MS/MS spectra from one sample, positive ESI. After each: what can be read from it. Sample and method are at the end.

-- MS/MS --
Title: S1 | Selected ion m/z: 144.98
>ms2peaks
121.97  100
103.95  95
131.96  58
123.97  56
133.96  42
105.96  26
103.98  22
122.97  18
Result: Likely inorganic or metal-containing ion. Eluted at 12.5 min.

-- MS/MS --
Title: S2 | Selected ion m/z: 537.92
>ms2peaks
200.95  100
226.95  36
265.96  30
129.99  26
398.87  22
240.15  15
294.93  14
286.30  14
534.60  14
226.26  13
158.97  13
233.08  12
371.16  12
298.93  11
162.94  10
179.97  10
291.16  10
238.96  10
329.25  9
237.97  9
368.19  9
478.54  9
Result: Likely inorganic or metal-containing ion. Eluted at 12.5 min.

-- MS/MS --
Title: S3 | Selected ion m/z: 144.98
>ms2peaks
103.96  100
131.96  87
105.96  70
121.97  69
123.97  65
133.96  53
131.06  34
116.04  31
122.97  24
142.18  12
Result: Likely inorganic or metal-containing ion. Eluted at 12.5 min.

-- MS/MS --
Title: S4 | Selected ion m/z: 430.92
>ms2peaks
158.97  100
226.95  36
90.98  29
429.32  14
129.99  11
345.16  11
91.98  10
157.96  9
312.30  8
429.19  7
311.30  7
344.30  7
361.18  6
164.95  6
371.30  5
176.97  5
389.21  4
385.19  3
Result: Likely inorganic or metal-containing ion. Eluted at 12.5 min.

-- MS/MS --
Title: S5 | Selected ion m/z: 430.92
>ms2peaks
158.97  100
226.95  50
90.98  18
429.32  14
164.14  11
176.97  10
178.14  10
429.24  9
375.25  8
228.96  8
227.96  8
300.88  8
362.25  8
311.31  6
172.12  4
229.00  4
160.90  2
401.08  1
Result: Likely inorganic or metal-containing ion. Eluted at 12.5 min.

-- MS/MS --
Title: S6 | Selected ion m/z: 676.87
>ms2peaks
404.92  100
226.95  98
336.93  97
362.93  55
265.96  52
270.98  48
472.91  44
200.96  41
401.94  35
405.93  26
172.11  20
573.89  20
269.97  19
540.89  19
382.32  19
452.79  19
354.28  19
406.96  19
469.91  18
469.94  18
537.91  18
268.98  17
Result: Likely inorganic or metal-containing ion. Eluted at 12.6 min.

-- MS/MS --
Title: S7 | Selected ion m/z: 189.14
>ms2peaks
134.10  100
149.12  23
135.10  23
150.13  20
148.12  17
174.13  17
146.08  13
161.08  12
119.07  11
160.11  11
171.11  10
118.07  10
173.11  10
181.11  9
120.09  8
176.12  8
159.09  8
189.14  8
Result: Composition C12H17N2+; not identified further. This scan alone may not settle the call. Eluted at 12.7 min.

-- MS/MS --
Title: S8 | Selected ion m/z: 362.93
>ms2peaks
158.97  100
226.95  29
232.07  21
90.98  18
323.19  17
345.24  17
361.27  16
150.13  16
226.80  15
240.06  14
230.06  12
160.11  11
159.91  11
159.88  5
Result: Likely inorganic or metal-containing ion. This scan alone may not settle the call. Eluted at 12.7 min.

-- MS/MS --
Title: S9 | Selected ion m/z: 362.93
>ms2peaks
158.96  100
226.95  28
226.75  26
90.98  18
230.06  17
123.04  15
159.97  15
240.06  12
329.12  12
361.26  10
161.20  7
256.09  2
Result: Likely inorganic or metal-containing ion. This scan alone may not settle the call. Eluted at 12.8 min.

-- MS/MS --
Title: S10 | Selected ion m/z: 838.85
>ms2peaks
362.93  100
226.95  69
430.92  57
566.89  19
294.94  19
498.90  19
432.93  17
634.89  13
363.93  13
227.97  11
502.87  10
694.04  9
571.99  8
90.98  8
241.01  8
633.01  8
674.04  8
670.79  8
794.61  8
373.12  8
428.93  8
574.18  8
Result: Probably not a sample metabolite as such: salt cluster ion, C12H12O24Na13+. This scan alone may not settle the call. Eluted at 12.8 min.

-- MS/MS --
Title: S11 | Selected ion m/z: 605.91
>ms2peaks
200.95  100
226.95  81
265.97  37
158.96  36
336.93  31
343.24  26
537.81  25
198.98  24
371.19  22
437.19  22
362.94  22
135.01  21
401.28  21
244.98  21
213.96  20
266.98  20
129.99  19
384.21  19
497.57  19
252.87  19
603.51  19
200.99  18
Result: Likely inorganic or metal-containing ion. Eluted at 12.9 min.

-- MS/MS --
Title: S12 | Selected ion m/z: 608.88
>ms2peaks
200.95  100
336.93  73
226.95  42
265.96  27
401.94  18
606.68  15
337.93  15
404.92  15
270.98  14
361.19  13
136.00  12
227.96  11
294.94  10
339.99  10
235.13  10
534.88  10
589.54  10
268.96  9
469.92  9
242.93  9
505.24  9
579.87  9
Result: Likely inorganic or metal-containing ion. Eluted at 12.9 min.

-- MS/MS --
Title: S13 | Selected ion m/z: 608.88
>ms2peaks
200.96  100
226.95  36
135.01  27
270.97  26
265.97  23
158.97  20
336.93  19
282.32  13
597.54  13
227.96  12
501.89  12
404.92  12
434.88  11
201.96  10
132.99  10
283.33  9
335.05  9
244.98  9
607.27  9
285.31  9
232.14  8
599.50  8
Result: Likely inorganic or metal-containing ion. Eluted at 13.0 min.

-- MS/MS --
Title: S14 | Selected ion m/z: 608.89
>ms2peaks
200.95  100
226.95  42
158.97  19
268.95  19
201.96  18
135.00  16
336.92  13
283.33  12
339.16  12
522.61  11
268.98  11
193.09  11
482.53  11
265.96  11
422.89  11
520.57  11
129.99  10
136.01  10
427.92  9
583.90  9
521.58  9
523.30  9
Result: Likely inorganic or metal-containing ion. Eluted at 13.0 min.

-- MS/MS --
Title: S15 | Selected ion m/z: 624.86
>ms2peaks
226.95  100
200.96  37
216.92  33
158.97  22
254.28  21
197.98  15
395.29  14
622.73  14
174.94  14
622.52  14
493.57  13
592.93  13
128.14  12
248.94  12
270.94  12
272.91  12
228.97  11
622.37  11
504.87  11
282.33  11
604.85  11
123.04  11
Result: Likely inorganic or metal-containing ion. Eluted at 13.0 min.

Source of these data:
Source: Homo sapiens
Mass spectrometer: maXis
Study design: Longitudinal sputum samples from cystic fibrosis patients were profiled by untargeted LC-MS/MS to see how the sputum metabolome changes through pulmonary exacerbation, treatment and stable periods. The design also examines patient-to-patient variation, including one patient followed over several exacerbations.
Preparation in this study: Sputum extracted sequentially with ethyl acetate then methanol, dried and redissolved in methanol. Bruker maXis qTOF, water/acetonitrile gradient with 0.1% formic acid, 840 s run, positive ion data-dependent MS/MS.
Extract: ethyl acetate then methanol
Clinical group: cystic fibrosis
Method: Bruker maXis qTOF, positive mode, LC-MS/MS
Material: sputum
Study: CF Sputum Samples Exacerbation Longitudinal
Tags: cystic fibrosis, sputum
